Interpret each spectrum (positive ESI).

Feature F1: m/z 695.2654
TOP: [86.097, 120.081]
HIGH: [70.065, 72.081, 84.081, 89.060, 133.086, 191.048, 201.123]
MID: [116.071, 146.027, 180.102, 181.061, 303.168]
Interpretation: Tentative formulas, best first: C25H48N2O18P+ (100% of fragment height); C24H47N4O17S+ (100% of fragment height). Under C25H48N2O18P+: fragment formulas: 303.168 C10H28N2O6P+, 201.123 C9H17N2O3+, 181.061 C8H9N2O3+, 180.102 C10H14NO2+, 120.081 C8H10N+, 116.071 C5H10NO2+, 89.060 C4H9O2+, 86.097 C5H12N+, 84.081 C5H10N+, 72.081 C4H10N+, 70.065 C4H8N+. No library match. Retention time: 2.7 min.

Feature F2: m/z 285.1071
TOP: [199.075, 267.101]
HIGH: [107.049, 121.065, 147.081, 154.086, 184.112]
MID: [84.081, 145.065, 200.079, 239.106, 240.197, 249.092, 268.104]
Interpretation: Small ions: 84.081 C5H10N+. No confident formula. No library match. Retention time: 2.7 min.

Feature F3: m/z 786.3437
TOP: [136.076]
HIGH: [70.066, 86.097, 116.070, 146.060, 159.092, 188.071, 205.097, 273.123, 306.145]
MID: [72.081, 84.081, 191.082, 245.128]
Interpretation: Small ions: 159.092 C10H11N2+, 116.070 C5H10NO2+, 86.097 C5H12N+, 84.081 C5H10N+, 72.081 C4H10N+, 70.066 C4H8N+. Possible markers: 159.092 (tryptophan immonium), 86.097 (leucine or isoleucine immonium), 70.066 (proline immonium). No confident formula. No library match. Retention time: 2.7 min.

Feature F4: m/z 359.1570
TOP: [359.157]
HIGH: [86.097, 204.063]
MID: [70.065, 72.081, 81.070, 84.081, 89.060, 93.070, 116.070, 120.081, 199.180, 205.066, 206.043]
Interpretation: C17H24N2NaO5+; most likely C17H24N2O5 as [M+Na]+. No structure assigned. A better scan would help confirm this. Retention time: 2.7 min.
Peaks:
359.157 precursor
206.043 C8H9NNaO4+
204.063 C9H11NNaO3+
120.081 C8H10N+
116.070 C5H10NO2+
93.070 C7H9+
86.097 C5H12N+
84.081 C5H10N+
81.070 C6H9+
72.081 C4H10N+
70.065 C4H8N+

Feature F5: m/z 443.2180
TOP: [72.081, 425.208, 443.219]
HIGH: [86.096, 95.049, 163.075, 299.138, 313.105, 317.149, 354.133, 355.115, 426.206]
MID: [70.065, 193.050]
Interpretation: Best ion formula, uncertain: C24H31N2O6+. Retention time: 2.7 min.
Peaks:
443.219 precursor
425.208 C24H29N2O5+ loss of H2O
354.133 C20H20NO5+ loss of C4H11NO
317.149 C17H21N2O4+
313.105 C18H17O5+
299.138 C17H19N2O3+
193.050 C10H9O4+
163.075 C10H11O2+
95.049 C6H7O+
86.096 C5H12N+
72.081 C4H10N+
70.065 C4H8N+

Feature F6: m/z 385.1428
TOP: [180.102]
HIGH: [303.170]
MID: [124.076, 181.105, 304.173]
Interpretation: Tentative formulas, best first: C17H25N2O6S+ (87% of fragment height). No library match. Retention time: 2.7 min.

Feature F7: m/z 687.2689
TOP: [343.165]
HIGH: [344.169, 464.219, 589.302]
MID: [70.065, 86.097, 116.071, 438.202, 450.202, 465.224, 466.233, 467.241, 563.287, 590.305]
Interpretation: Small ions: 116.071 C5H10NO2+, 86.097 C5H12N+, 70.065 C4H8N+. No confident formula. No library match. Retention time: 2.7 min.

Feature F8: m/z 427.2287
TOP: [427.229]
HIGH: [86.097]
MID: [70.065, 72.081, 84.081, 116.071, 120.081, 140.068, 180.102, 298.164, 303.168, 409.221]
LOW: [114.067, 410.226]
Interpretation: Small ions: 120.081 C8H10N+, 116.071 C5H10NO2+, 86.097 C5H12N+, 84.081 C5H10N+, 72.081 C4H10N+, 70.065 C4H8N+. Possible markers: 120.081 (phenylalanine immonium), 86.097 (leucine or isoleucine immonium), 84.081 (lysine or pipecolate immonium). No confident formula. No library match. Retention time: 2.7 min.

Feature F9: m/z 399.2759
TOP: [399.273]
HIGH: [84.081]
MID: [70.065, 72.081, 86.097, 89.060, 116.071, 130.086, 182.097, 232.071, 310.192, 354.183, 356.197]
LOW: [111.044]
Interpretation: Small ions: 116.071 C5H10NO2+, 89.060 C4H9O2+, 86.097 C5H12N+, 84.081 C5H10N+, 72.081 C4H10N+, 70.065 C4H8N+. Possible markers: 89.060 (polyethylene glycol unit), 86.097 (leucine or isoleucine immonium), 84.081 (lysine or pipecolate immonium). Tentative formulas, best first: C23H35N4O2+ (82% of fragment height). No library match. Retention time: 2.7 min.

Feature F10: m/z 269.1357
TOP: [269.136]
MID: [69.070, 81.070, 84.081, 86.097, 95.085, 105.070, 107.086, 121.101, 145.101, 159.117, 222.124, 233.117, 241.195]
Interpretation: Small ions: 159.117 C12H15+, 145.101 C11H13+, 107.086 C8H11+, 105.070 C8H9+, 95.085 C7H11+, 86.097 C5H12N+, 84.081 C5H10N+, 81.070 C6H9+, 69.070 C5H9+. Possible markers: 86.097 (leucine or isoleucine immonium), 84.081 (lysine or pipecolate immonium). No confident formula. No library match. Retention time: 2.7 min.

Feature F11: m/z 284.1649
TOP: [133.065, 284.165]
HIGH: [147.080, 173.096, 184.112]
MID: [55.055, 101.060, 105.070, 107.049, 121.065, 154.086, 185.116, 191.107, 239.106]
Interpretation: Best ion formula, uncertain: C18H22NO2+. Retention time: 2.7 min.
Peaks:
284.165 precursor
239.106 C16H15O2+ loss of C2H7N
191.107 C12H15O2+ loss of C6H7N
184.112 C13H14N+
173.096 C12H13O+
154.086 C8H12NO2+
147.080 C10H11O+
133.065 C9H9O+
121.065 C8H9O+
107.049 C7H7O+
105.070 C8H9+
101.060 C5H9O2+
55.055 C4H7+

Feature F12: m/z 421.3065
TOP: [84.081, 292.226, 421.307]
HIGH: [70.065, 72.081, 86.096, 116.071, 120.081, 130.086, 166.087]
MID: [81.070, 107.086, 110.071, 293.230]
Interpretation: Tentative formulas, best first: C24H41N2O4+ (83% of fragment height). Top candidate: [M+H]+ of C24H40N2O4. Under C24H41N2O4+: assigned ions: 292.226 C18H30NO2+, 166.087 C9H12NO2+, 130.086 C6H12NO2+, 120.081 C8H10N+, 116.071 C5H10NO2+, 107.086 C8H11+, 86.096 C5H12N+, 84.081 C5H10N+, 81.070 C6H9+, 72.081 C4H10N+, 70.065 C4H8N+. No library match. Retention time: 2.7 min.

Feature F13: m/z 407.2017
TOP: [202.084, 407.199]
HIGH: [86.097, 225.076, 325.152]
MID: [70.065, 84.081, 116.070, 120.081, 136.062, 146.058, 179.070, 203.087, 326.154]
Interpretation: Best ion formula, uncertain: C16H28N6NaO5+. This spectrum alone may not be enough to confirm it. Retention time: 2.7 min.
Peaks:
407.199 precursor
325.152 C14H21N4O5+ loss of C2H7N2Na
225.076 C11H13O5+
202.084 C10H13NNaO2+
179.070 C10H11O3+
146.058 C7H9NNaO+
136.062 C5H6N5+
120.081 C8H10N+
116.070 C5H10NO2+
86.097 C5H12N+
84.081 C5H10N+
70.065 C4H8N+

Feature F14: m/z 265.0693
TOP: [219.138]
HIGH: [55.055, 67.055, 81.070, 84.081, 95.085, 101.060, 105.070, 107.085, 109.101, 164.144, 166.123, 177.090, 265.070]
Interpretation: Ion formula C12H10N4NaO2+; adduct and structure open. This ion alone may not settle the call. Retention time: 2.7 min.

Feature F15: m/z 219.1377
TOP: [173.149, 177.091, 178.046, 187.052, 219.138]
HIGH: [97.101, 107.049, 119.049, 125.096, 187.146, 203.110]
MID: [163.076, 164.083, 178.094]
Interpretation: Neutral losses: C3H6 to 177.091, C4H8 to 163.076. Small ions: 97.101 C7H13+. No confident formula. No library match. Retention time: 2.7 min.

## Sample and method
Organism or sample type: Mus musculus
Mass spectrometer: Q Exactive
Preparation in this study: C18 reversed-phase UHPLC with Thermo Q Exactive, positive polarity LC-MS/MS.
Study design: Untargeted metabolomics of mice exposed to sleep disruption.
Strain: C57BL/6N
Method: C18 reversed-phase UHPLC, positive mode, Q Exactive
Treatment: sleep disruption (group not specified)
Project: ONR MouseStudy
